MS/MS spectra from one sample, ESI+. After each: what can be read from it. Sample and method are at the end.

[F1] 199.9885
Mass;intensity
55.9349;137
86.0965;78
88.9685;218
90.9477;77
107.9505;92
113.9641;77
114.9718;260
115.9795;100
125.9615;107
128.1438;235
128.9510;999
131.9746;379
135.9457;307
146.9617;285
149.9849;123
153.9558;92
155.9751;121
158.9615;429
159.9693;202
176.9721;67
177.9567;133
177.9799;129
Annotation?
Reads as inorganic or metal-containing ion. Confidence 0.80. RT 6 s.

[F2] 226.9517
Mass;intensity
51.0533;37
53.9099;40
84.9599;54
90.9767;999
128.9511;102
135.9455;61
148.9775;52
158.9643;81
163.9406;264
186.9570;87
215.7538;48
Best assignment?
Reads as inorganic or metal-containing ion. Confidence 0.80. RT 7 s.

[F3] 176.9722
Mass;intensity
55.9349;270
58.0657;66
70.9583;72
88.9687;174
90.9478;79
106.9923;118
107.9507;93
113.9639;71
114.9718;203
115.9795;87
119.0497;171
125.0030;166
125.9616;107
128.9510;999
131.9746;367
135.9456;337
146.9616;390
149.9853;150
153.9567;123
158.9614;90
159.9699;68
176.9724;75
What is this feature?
Reads as inorganic or metal-containing ion. Confidence 0.80. RT 12 s.

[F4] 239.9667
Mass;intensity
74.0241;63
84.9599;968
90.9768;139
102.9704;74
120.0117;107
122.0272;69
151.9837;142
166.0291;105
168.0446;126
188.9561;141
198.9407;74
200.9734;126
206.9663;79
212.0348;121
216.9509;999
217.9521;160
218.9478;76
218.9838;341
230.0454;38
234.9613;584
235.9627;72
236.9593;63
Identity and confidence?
Reads as inorganic or metal-containing ion. Confidence 0.80. RT 13 s.

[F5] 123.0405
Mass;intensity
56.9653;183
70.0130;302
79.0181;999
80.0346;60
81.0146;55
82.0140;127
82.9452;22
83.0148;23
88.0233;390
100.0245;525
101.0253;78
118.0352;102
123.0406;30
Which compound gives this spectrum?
Probably not a sample metabolite as such: magnesium adduct ion, MgC4H7N2O+. A better scan would help confirm this. Confidence 0.85. RT 13 s.

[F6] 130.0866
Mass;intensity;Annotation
70.0655;21;
71.0495;20;
84.0446;999;C4H6NO+
84.0810;916;C5H10N+
85.0286;43;C4H5O2+
85.0479;48;
85.0843;49;
86.0602;20;
88.0233;50;
88.9527;83;
98.9755;21;
102.0219;32;
107.0011;24;
113.1076;26;
130.0866;357;C6H12NO2+ precursor
What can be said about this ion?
[M+H]+ of C6H11NO2; best candidate, uncertain: Pipecolic acid, O=C(O)C1CCCCN1. Confidence 0.68. RT 14 s.
Candidates for C6H11NO2 [M+H]+, with the chance of each: Pipecolic acid, O=C(O)C1CCCCN1 0.68 | something else 0.32

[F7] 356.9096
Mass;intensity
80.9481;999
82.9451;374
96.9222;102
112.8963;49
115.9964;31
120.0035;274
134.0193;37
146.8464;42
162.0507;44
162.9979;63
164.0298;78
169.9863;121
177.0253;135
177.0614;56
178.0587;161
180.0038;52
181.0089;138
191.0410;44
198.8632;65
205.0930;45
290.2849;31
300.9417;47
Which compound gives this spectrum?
Reads as inorganic or metal-containing ion. A better scan would help confirm this. Confidence 0.78. RT 14 s.

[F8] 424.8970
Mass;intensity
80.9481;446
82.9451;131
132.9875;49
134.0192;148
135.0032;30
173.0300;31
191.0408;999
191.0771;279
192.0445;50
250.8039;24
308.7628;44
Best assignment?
Reads as inorganic or metal-containing ion. A better scan would help confirm this. Confidence 0.78. RT 15 s.

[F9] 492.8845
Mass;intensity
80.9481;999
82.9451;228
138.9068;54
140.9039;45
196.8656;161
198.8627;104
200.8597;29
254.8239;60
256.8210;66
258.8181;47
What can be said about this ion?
Reads as inorganic or metal-containing ion. Confidence 0.80. RT 15 s.

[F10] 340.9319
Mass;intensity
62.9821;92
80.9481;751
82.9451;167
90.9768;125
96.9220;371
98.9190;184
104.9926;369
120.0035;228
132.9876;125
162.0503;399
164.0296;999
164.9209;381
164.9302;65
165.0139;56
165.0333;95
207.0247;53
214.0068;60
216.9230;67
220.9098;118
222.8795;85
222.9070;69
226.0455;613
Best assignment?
Reads as inorganic or metal-containing ion. A better scan would help confirm this. Confidence 0.78. RT 15 s.

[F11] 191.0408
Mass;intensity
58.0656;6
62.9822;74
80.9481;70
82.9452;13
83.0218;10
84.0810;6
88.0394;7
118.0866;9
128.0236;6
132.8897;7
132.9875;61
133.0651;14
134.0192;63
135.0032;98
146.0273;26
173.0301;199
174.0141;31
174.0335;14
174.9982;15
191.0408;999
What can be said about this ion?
Precursor loses NH3 to 174.0141, H2O to 173.0301. No formula scored well. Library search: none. RT 16 s.

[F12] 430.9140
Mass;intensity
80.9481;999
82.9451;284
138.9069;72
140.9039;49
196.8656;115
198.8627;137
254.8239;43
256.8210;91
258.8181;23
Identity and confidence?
Reads as inorganic or metal-containing ion. Confidence 0.80. RT 16 s.

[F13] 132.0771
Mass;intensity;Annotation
70.0655;30;
86.0966;135;
87.0554;32;
90.0550;999;C3H8NO2+
91.0584;36;
114.0664;23;
132.0771;628;C4H10N3O2+ precursor
Best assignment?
Likely Creatine, CN(CC(=O)O)C(=N)N (C4H9N3O2, [M+H]+). Confidence 0.89. RT 17 s.
Candidates for C4H9N3O2 [M+H]+, with the chance of each: Creatine, CN(CC(=O)O)C(=N)N 0.89 | something else 0.11

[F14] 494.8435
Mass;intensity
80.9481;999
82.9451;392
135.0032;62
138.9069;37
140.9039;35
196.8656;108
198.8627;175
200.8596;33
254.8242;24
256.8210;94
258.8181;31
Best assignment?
Reads as inorganic or metal-containing ion. Confidence 0.80. RT 17 s.

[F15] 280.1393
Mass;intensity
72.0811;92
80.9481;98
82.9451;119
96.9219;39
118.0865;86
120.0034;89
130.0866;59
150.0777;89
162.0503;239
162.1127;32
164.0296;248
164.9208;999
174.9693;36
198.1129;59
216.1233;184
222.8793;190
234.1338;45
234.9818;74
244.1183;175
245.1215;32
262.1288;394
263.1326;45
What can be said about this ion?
Ion C11H22NO7+, likely [M+H]+ of C11H21NO7; structure open. Much of the strong signal is not assigned to this ion. RT 18 s.

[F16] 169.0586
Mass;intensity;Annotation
83.0606;37;
96.0683;114;
97.0761;52;
100.1122;35;
109.0762;294;
124.0372;58;C4H7NNaO2+
124.0872;999;
124.1123;35;
125.0713;40;
125.1076;41;
126.0302;23;
126.1028;79;
128.0195;33;
141.0410;44;
146.0302;22;
147.0253;24;
151.0480;861;C5H8N2NaO2+
152.0093;23;
152.0320;370;C5H7NNaO3+
153.0354;23;
169.0585;92;C5H10N2NaO3+ precursor
Which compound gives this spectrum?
The ion is C5H10N2NaO3+. Confidence 1.00. RT 18 s.

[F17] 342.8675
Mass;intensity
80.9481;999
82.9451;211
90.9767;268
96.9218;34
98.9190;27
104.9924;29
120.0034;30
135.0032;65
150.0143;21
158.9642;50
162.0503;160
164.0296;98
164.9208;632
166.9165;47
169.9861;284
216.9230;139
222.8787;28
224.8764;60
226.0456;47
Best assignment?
Reads as inorganic or metal-containing ion. Confidence 0.80. RT 19 s.

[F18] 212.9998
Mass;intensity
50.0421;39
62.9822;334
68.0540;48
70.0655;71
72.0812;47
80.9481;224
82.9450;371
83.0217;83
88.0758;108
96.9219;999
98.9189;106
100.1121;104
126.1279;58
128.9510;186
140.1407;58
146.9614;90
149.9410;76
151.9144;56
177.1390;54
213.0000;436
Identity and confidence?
Reads as inorganic or metal-containing ion. Confidence 0.80. RT 19 s.

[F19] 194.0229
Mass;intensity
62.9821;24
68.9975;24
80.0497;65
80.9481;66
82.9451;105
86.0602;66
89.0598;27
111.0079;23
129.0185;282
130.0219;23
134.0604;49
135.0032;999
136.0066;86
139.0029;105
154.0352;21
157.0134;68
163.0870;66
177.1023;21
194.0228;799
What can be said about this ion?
Low-mass fragments fit 129.0185 C5H5O4+, 86.0602 C4H8NO+, 80.0497 C5H6N+. No formula scored well. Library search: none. RT 20 s.

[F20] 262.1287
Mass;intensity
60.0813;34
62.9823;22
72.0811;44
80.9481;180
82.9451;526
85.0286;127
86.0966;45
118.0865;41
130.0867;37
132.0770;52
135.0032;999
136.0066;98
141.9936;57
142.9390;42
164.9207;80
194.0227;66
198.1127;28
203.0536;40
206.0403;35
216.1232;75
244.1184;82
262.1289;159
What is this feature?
Ion formula probably C11H20NO6+. A better scan would help confirm this. Much of the strong signal is not assigned to this ion. RT 21 s.

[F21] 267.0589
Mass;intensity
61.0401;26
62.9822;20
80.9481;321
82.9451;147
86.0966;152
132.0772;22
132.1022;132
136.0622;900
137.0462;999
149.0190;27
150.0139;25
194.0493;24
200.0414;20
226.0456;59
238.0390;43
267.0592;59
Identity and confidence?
Ion formula probably C9H12N2NaO6+. This ion alone may not settle the call. RT 21 s.

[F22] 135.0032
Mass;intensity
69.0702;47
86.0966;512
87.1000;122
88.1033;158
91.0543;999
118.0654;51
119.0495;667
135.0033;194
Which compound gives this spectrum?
No formula scored well. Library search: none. RT 21 s.

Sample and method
Organism: Homo sapiens
Mass spectrometer: Q Exactive
Run details: material: serum
Dataset: U19 T1000 Serum Untargeted Metabolomics
Tags: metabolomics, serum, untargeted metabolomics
